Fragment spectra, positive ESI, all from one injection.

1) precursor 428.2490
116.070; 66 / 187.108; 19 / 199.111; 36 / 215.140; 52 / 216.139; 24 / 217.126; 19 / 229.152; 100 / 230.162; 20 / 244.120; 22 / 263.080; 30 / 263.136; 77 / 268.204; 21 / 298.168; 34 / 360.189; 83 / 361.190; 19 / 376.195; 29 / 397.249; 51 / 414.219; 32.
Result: Precursor loses C5H8 to 360.189. By mass alone: 116.070 C5H10NO2+. Retention time: 207 s.

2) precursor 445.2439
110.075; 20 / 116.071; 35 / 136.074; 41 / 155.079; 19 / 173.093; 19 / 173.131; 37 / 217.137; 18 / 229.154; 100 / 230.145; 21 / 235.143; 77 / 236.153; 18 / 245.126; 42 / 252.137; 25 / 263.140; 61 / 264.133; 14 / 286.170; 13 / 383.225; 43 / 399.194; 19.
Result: By mass alone: 116.071 C5H10NO2+. Retention time: 215 s.

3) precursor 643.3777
116.072; 47 / 171.149; 25 [C9H19N2O+] / 182.081; 62 [C9H12NO3+] / 199.107; 29 [C9H15N2O3+] / 211.137; 23 / 213.091; 29 [C14H13O2+] / 217.133; 46 [C13H17N2O+] / 229.154; 65 [C11H21N2O3+] / 235.067; 24 [C6H11N4O6+] / 244.129; 87 [C10H18N3O4+] / 245.114; 49 / 246.124; 27 [C13H16N3O2+] / 281.152; 34 / 342.241; 40 / 344.185; 59 / 455.266; 30 / 507.248; 23 / 643.383; 100 [precursor].
Result: Likely formula C33H50N6O7 ([M+H]+, ion C33H51N6O7+). Class: Polypeptides. This scan alone may not settle the call. Estimated probability 0.86. Retention time: 218 s.
Structure candidates for C33H50N6O7 [M+H]+, most likely first: CCC(C)C(NC(=O)C1CCCN1C(=O)C(Cc1ccccc1)NC(=O)C1CCCN1C(=O)CN)C(=O)NC(CC(C)C)C(=O)O (16%); CCC(C)C(NC(=O)C(NC(=O)C1CCCN1C(=O)C(Cc1ccccc1)NC(=O)C1CCCN1C(=O)CN)C(C)CC)C(=O)O (11%); not listed (73%)

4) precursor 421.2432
151.123; 8 [C9H15N2+] / 166.089; 3 / 169.136; 3 / 179.117; 16 [C10H15N2O+] / 180.123; 3 / 183.150; 3 / 207.111; 78 [C11H15N2O2+] / 208.115; 7 / 215.138; 100 [C10H19N2O3+] / 216.139; 8 / 229.151; 7 / 230.109; 3 / 263.116; 5 [C12H15N4O3+ loss of C9H18O2].
Result: Likely formula C21H32N4O5 ([M+H]+, ion C21H33N4O5+). Class: Carboxylic acids and derivatives. Estimated probability 0.81. Retention time: 219 s.

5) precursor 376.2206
106.066; 8 [C7H8N+] / 116.074; 10 / 120.062; 6 / 134.047; 6 / 174.127; 25 [C12H16N+] / 180.070; 7 / 217.139; 8 / 229.162; 10 / 230.162; 6 / 231.148; 27 [C14H19N2O+ loss of C6H11NO3] / 232.156; 15 [C11H22NO4+ loss of C9H8N2] / 243.179; 6 / 259.143; 8 [C15H19N2O2+ loss of C5H11NO2] / 263.140; 28 / 264.142; 16 / 265.142; 7 [C15H21O4+ loss of C5H9N3] / 282.197; 6 [C18H24N3+ loss of C2H6O4] / 376.221; 100 [precursor].
Result: Tentative composition C20H30N3O4+. This scan alone may not settle the call. Estimated probability 0.86. Retention time: 219 s.

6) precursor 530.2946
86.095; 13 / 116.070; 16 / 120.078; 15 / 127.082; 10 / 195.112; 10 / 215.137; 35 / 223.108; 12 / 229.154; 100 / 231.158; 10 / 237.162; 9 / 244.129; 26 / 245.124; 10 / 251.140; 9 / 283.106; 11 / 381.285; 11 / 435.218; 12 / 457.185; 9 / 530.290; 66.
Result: By mass alone: 116.070 C5H10NO2+, 86.095 C5H12N+. Retention time: 222 s.

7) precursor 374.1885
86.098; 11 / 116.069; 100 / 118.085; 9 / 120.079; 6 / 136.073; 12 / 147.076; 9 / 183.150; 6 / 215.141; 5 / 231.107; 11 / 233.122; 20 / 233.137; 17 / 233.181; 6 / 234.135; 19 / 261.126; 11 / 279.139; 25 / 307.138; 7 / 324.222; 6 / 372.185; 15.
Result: By mass alone: 118.085 C5H12NO2+, 116.069 C5H10NO2+, 86.098 C5H12N+. Retention time: 224 s.

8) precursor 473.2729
86.096; 6 [C5H12N+] / 116.073; 6 / 160.111; 7 [C11H14N+] / 174.128; 21 [C12H16N+] / 183.144; 7 / 215.136; 43 [C10H19N2O3+] / 216.142; 8 / 229.150; 12 / 231.147; 16 / 243.114; 7 / 244.125; 8 / 259.140; 32 [C10H19N4O4+] / 260.149; 6 [C12H22NO5+] / 296.105; 10 / 360.186; 18 / 455.277; 6 / 471.112; 7 / 473.271; 100 [precursor].
Result: Tentative composition C25H37N4O5+. This scan alone may not settle the call. Estimated probability 0.76. Retention time: 225 s.

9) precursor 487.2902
116.070; 3 [C5H10NO2+] / 132.082; 3 [C9H10N+] / 188.141; 18 [C13H18N+] / 189.140; 2 [C12H17N2+] / 215.137; 42 [C10H19N2O3+] / 216.141; 6 / 229.133; 15 [C14H17N2O+] / 230.139; 3 / 245.162; 19 / 246.169; 5 [C12H24NO4+] / 257.125; 7 [C10H17N4O4+] / 273.157; 18 / 274.158; 3 / 370.204; 4 / 374.203; 20 [C20H28N3O4+ loss of C6H11NO] / 375.211; 4 / 469.279; 3 [C26H37N4O4+ loss of H2O] / 487.288; 100 [precursor].
Result: Likely formula C26H38N4O5 ([M+H]+, ion C26H39N4O5+). Estimated probability 0.75. Retention time: 225 s.

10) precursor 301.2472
84.080; 3 [C5H10N+] / 101.094; 3 [C6H13O+] / 112.077; 2 [C6H10NO+ loss of C10H23NO2] / 123.123; 2 / 129.102; 16 [C6H13N2O+ loss of C10H20O2] / 130.087; 2 [C6H12NO2+ loss of C10H21NO] / 131.086; 1 [C10H11+ loss of C6H22N2O3] / 147.111; 4 [C6H15N2O2+ loss of C10H18O] / 155.145; 1 / 181.056; 1 / 186.156; 2 / 238.212; 3 / 239.223; 1 / 245.118; 2 / 248.131; 1 / 283.241; 2 [C16H31N2O2+ loss of H2O] / 284.237; 2 / 301.246; 100 [precursor].
Result: Likely formula C16H32N2O3 ([M+H]+, ion C16H33N2O3+). Class: Carboxylic acids and derivatives. Estimated probability 0.88. Retention time: 231 s.

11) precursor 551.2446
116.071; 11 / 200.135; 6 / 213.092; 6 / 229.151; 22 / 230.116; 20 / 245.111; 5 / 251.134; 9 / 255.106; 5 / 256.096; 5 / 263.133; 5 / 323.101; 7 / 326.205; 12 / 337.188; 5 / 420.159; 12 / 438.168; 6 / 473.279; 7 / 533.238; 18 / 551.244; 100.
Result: Precursor loses H2O to 533.238. By mass alone: 116.071 C5H10NO2+. Retention time: 233 s.

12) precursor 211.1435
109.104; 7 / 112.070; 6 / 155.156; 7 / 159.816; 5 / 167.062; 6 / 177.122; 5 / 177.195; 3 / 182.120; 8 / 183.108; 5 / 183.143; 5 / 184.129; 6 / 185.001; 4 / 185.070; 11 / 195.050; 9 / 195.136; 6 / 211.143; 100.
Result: Tentative composition C11H19N2O2+. This scan alone may not settle the call. Retention time: 235 s.

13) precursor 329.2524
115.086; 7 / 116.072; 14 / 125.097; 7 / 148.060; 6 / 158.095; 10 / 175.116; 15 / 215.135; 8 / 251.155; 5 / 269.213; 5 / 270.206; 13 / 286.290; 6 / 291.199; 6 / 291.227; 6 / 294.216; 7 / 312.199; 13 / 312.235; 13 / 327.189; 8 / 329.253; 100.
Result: Likely formula C16H32N4O3 ([M+H]+, ion C16H33N4O3+). Retention time: 237 s.

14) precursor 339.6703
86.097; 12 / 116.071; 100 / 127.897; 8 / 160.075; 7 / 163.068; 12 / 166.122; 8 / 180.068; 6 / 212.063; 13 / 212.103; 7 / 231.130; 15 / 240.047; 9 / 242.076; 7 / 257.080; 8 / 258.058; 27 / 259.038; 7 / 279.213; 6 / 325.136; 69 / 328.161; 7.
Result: By mass alone: 116.071 C5H10NO2+, 86.097 C5H12N+. Retention time: 238 s.

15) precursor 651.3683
116.071; 2 / 120.067; 2 / 147.075; 3 / 184.137; 2 / 227.103; 3 / 229.153; 5 [C11H21N2O3+] / 244.128; 100 / 245.131; 18 / 309.182; 11 / 310.194; 2 / 342.179; 2 / 408.254; 4 / 651.369; 5 [precursor].
Result: Likely formula C31H50N6O9 ([M+H]+, ion C31H51N6O9+). Estimated probability 0.89. Retention time: 239 s.

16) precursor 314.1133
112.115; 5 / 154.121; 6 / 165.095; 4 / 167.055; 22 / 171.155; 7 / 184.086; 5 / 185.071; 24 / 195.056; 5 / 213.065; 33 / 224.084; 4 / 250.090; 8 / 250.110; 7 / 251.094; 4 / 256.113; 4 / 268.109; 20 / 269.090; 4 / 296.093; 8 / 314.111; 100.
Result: Likely formula C16H15N3O4 ([M+H]+, ion C16H16N3O4+). Retention time: 240 s.

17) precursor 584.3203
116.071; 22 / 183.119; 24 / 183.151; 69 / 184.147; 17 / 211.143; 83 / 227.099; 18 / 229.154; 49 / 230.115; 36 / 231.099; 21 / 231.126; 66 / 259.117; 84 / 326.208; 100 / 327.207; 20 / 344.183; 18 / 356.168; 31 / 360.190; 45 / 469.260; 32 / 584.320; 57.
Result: By mass alone: 116.071 C5H10NO2+. Retention time: 240 s.

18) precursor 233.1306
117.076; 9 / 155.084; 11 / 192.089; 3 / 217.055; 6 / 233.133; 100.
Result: Tentative composition C18H17+. This scan alone may not settle the call. Retention time: 245 s.

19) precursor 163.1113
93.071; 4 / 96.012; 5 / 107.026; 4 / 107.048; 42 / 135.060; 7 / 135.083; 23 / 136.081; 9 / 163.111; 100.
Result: Ion formula C11H15O+; adduct and structure open. This scan alone may not settle the call. Retention time: 248 s.

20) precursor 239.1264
105.036; 31 / 117.090; 30 [C6H13O2+ loss of C7H6O2] / 163.075; 100 [C10H11O2+ loss of C3H8O2] / 164.075; 20 / 193.115; 6 / 220.162; 10 / 221.104; 10.
Result: Likely formula C13H18O4 ([M+H]+, ion C13H19O4+). This scan alone may not settle the call. Estimated probability 0.93. Retention time: 248 s.
Structure candidates for C13H18O4 [M+H]+, most likely first: 1-(2-hydroxypropoxy)propan-2-yl benzoate, CC(O)COCC(C)OC(=O)c1ccccc1 (17%); 1-(1-hydroxypropan-2-yloxy)propan-2-yl benzoate, CC(CO)OCC(C)OC(=O)c1ccccc1 (8%); 2-(2-hydroxypropoxy)propyl benzoate, CC(O)COC(C)COC(=O)c1ccccc1 (8%); 3-(3-hydroxypropoxy)propyl benzoate, O=C(OCCCOCCCO)c1ccccc1 (5%); 2-(1-hydroxypropan-2-yloxy)propyl benzoate, CC(CO)OC(C)COC(=O)c1ccccc1 (4%); not listed (58%)

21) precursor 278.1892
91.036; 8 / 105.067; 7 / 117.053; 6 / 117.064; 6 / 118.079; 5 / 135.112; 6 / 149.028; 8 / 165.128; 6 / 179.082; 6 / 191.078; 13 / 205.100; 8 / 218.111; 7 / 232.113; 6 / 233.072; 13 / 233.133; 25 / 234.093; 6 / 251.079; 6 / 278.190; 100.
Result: Tentative composition C20H24N+. Retention time: 249 s.

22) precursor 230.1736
84.072; 4 / 86.095; 8 [C5H12N+ loss of C7H12O3] / 98.983; 3 / 99.079; 7 [C6H11O+ loss of C6H13NO2] / 100.082; 4 / 132.049; 4 / 132.100; 100 [C6H14NO2+ loss of C6H10O] / 133.046; 3 / 133.112; 4 / 137.094; 3 / 169.099; 3 / 181.096; 7 / 184.170; 40 [C11H22NO+ loss of CH2O2] / 197.150; 3 / 206.954; 4 / 211.103; 5 / 211.162; 5 / 212.164; 12 [C12H22NO2+ loss of H2O].
Result: Likely formula C12H23NO3 ([M+H]+, ion C12H24NO3+). Class: Carboxylic acids and derivatives. This scan alone may not settle the call. Estimated probability 0.92. Retention time: 251 s.

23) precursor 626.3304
183.144; 34 / 188.047; 14 / 206.054; 14 / 211.143; 49 [C11H19N2O2+] / 229.155; 100 [C11H21N2O3+] / 230.159; 19 / 273.132; 71 / 282.144; 23 / 283.131; 22 / 301.130; 52 / 326.204; 87 / 398.188; 31 / 415.219; 16 / 511.272; 74 / 512.258; 15 / 513.241; 13 [C25H33N6O6+ loss of C6H11NO] / 623.341; 13 / 626.329; 46 [precursor].
Result: Likely formula C31H43N7O7 ([M+H]+, ion C31H44N7O7+). This scan alone may not settle the call. Estimated probability 0.84. Retention time: 251 s.

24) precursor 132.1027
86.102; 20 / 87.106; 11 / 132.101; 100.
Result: Ion formula C6H14NO2+; adduct and structure open. This scan alone may not settle the call. Retention time: 251 s.

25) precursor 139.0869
120.037; 12 / 121.074; 25 [C7H9N2+ loss of H2O] / 139.085; 100 [precursor].
Result: Likely formula C7H10N2O ([M+H]+, ion C7H11N2O+). This scan alone may not settle the call. Estimated probability 0.85. Retention time: 252 s.
Structure candidates for C7H10N2O [M+H]+, most likely first: 2-hydroxy-1-methyl-3,4-dihydro-2H-pyridine-5-carbonitrile, CN1C=C(C#N)CCC1O (13%); (5-cyclopropyl-1H-imidazol-2-yl)methanol, OCc1ncc(C2CC2)[nH]1 (6%); 5,6-diaminobicyclo[2.2.1]hepta-2,4-dien-1-ol, NC1=C2C=CC(O)(C2)C1N (3%); not listed (78%)

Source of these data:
Source: Staphylococcus epidermidis
Mass spectrometer: maXis
Preparation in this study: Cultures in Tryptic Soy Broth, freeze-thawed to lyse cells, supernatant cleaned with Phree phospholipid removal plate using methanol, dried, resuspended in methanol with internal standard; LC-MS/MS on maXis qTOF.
Extract: methanol
Material: bacterial culture supernatant extract
Medium: Tryptic Soy Broth
Setting: healthy human skin isolate
Title: Staphylococcus healthy skin isolates
Accession: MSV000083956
